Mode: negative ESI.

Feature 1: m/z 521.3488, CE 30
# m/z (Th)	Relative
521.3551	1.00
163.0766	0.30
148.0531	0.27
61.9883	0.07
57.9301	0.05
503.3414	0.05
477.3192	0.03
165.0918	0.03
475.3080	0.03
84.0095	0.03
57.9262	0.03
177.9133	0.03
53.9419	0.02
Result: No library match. Formula candidates: C31H45N4O3- 0.09. The spectrum may be mixed. Observed at 12.0 min.

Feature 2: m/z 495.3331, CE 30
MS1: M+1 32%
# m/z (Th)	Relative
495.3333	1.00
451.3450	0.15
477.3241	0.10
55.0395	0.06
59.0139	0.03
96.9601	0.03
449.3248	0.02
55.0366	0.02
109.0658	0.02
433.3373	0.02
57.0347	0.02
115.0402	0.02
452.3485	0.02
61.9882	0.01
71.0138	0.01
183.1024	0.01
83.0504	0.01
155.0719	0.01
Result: Best ion formula, uncertain: C28H47O7-. (p = 0.51). Observed at 12.2 min.

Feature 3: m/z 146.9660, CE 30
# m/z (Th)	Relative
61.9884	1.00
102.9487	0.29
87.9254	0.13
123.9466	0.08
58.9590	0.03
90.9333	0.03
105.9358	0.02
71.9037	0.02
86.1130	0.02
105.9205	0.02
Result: Reads as inorganic or metal-containing ion. A better scan would help confirm this. (p = 0.78). Observed at 12.2 min.

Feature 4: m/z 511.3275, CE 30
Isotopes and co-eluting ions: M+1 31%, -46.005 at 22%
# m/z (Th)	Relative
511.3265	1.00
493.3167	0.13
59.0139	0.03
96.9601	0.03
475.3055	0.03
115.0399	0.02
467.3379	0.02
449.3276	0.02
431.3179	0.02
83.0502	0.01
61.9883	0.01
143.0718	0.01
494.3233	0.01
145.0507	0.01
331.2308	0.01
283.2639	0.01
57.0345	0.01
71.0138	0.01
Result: Best ion formula, uncertain: C28H47O8-. (p = 0.82). Observed at 12.3 min.

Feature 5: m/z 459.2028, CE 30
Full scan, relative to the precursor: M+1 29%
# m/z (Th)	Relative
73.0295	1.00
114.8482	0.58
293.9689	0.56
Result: Best ion formula, uncertain: C25H31O8-. Observed at 12.5 min.

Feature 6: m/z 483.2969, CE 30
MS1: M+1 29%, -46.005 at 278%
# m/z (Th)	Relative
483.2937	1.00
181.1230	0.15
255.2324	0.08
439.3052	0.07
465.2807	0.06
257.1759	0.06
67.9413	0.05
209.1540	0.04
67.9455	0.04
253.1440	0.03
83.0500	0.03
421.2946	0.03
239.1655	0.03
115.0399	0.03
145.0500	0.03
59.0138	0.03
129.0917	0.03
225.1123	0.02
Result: Best ion formula, uncertain: C26H43O8-. (p = 0.90). Observed at 12.4 min.

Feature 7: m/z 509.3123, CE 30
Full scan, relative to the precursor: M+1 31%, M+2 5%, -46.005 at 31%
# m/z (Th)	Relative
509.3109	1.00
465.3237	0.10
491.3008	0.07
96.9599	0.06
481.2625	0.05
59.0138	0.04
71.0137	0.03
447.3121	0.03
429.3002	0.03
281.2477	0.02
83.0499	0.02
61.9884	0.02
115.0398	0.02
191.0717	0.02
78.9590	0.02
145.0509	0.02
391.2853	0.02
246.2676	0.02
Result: Best ion formula, uncertain: C28H45O8-. (p = 0.85). Observed at 12.2 min.

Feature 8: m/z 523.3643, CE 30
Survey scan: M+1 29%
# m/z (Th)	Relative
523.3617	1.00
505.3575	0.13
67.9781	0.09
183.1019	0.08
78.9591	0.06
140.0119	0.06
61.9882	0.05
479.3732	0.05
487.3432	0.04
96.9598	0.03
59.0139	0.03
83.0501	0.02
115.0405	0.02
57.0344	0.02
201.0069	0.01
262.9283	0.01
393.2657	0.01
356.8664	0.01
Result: Best ion formula, uncertain: C30H51O7-. Observed at 12.5 min.

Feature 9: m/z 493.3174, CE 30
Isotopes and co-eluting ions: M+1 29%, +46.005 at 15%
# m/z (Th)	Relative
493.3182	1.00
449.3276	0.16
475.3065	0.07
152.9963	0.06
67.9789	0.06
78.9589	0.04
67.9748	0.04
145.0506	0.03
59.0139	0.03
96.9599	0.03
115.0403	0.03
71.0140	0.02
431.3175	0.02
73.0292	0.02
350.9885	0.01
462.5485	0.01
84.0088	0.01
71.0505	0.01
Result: Best ion formula, uncertain: C28H45O7-. (p = 0.81). Observed at 12.2 min.

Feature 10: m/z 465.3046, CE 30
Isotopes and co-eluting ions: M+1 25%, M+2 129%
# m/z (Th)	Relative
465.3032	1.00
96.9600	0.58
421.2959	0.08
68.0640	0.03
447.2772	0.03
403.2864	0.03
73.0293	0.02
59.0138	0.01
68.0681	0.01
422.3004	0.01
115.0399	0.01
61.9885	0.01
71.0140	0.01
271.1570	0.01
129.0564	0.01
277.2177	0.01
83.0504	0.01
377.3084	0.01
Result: Likely cholesterol sulfate, CC(C)CCCC(C)C1CCC2C3CC=C4CC(OS(=O)(=O)O)CCC4(C)C3CCC12C or a close isomer (C27H46O4S, [M-H]-). Class: Steroids and steroid derivatives. (p = 0.80). Observed at 12.4 min.
Chance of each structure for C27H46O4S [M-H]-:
cholesterol sulfate, CC(C)CCCC(C)C1CCC2C3CC=C4CC(OS(=O)(=O)O)CCC4(C)C3CCC12C (40%)
CC(CCC(C)(C)C)C1CCC2C3CC=C4CC(OS(=O)(=O)O)CCC4(C)C3CCC12C (4%)
CC(C)CCCC(C)C1CC2C3CC=C4CC(OS(=O)(=O)O)CCC4(C)C3CCC2(C)C1 (3%)
CC(C)CCCC(C)C1CCC2C3CC=C4CCCC(OS(=O)(=O)O)C4(C)C3CCC12C (3%)
something else (50%)

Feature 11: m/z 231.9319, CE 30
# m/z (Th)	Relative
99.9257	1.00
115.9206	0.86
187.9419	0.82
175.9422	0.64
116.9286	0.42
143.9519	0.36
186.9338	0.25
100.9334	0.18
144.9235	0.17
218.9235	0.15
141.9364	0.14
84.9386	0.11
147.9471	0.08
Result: Reads as inorganic or metal-containing ion. (p = 0.80). Observed at 12.1 min.

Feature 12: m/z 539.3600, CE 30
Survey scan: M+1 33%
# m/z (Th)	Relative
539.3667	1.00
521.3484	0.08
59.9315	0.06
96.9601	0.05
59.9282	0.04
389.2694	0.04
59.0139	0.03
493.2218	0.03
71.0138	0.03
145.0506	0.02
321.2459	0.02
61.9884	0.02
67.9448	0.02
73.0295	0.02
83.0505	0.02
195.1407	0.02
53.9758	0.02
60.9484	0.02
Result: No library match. No confident formula. Precursor loses H2O to 521.3484. Observed at 12.0 min.

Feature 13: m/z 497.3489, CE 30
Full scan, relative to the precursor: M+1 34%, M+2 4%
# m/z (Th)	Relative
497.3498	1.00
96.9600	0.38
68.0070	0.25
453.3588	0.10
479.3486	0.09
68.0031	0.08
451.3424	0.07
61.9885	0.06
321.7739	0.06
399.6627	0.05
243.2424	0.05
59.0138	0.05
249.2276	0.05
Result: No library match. No confident formula. Precursor loses CO2 to 453.3588, CH2O2 to 451.3424. Observed at 12.2 min.

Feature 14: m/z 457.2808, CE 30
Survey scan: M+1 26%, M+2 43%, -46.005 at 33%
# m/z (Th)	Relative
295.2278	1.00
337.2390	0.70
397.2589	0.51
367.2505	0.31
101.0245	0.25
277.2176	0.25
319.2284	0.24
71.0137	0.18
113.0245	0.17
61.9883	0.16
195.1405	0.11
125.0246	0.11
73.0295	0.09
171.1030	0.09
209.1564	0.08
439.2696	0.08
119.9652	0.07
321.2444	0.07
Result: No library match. Formula candidates: C24H41O8- 0.86; C25H37N4O4- 0.14. Precursor loses C2H4O2 to 397.2589, C6H10O5 to 295.2278, C6H12O6 to 277.2176. Observed at 12.3 min.

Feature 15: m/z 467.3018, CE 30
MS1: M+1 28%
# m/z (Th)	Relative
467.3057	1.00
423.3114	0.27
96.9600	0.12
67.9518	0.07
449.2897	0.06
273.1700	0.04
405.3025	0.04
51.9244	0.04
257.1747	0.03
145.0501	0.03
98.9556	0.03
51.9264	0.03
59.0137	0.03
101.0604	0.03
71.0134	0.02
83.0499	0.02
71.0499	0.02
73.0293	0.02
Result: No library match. No confident formula. Precursor loses H2O to 449.2897, CO2 to 423.3114. Observed at 12.4 min.

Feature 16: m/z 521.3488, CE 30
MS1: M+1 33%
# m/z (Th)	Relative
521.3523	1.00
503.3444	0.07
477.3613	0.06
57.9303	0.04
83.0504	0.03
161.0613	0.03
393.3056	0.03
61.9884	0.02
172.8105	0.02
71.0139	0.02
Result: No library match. No confident formula. Observed at 12.3 min.

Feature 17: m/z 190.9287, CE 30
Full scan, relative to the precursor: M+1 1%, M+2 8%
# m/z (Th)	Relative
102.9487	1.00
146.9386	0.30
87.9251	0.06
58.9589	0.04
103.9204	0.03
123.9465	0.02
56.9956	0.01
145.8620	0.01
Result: Reads as inorganic or metal-containing ion. (p = 0.80). Observed at 12.3 min.

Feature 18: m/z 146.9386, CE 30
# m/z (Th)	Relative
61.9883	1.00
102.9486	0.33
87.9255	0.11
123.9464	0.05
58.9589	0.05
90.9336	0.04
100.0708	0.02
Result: Reads as inorganic or metal-containing ion. (p = 0.80) The spectrum may be mixed. Observed at 12.5 min.

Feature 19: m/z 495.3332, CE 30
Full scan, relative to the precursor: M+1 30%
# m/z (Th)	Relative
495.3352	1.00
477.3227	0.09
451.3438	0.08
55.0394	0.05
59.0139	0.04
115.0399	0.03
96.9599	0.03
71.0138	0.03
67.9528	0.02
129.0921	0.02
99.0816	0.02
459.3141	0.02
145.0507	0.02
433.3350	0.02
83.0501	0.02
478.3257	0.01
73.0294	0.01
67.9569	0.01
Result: Best ion formula, uncertain: C28H47O7-. A better scan would help confirm this. (p = 0.77). Observed at 12.4 min.

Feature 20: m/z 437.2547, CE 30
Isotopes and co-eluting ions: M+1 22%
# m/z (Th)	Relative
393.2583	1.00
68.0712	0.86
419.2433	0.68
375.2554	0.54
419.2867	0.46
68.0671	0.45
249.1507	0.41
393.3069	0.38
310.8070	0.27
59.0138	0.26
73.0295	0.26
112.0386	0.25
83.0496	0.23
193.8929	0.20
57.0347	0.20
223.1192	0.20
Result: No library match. No confident formula. Precursor loses H2O to 419.2433. Observed at 11.9 min.

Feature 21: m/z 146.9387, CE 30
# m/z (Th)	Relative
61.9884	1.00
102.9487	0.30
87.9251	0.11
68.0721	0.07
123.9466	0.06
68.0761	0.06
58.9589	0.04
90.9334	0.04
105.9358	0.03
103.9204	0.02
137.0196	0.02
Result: Reads as inorganic or metal-containing ion. A better scan would help confirm this. (p = 0.78) The spectrum may be mixed. Observed at 12.2 min.

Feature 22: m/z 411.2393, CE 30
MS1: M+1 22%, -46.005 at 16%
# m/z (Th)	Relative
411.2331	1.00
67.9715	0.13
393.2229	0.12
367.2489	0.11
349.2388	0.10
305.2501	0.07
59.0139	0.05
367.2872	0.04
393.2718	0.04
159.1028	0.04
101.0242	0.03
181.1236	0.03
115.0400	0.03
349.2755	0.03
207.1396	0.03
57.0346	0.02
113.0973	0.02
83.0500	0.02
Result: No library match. No confident formula. Precursor loses CO2 to 367.2489. Observed at 12.1 min.

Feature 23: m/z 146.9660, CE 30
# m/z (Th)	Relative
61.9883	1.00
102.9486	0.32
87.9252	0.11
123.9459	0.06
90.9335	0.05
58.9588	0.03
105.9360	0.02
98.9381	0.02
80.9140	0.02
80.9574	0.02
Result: Reads as inorganic or metal-containing ion. A better scan would help confirm this. (p = 0.78). Observed at 12.5 min.

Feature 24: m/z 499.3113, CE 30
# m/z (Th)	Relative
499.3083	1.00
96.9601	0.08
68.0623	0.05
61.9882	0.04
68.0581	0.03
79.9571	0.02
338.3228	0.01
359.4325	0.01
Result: The ion is C27H47O6S-. Class: Steroids and steroid derivatives. A better scan would help confirm this. (p = 0.96) The spectrum may be mixed. Observed at 12.4 min.

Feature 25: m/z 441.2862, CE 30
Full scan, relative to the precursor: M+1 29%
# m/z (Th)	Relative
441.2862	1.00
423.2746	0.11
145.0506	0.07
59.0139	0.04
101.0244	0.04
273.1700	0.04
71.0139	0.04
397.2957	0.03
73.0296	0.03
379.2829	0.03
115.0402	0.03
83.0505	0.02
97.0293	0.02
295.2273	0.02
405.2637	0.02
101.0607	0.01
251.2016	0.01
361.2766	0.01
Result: Ion C24H41O7-, likely [M-H]- of C24H42O7; structure open. (p = 0.85). Observed at 12.1 min.

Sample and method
Mass spectrometer: Thermo Scientific Q Exactive Plus
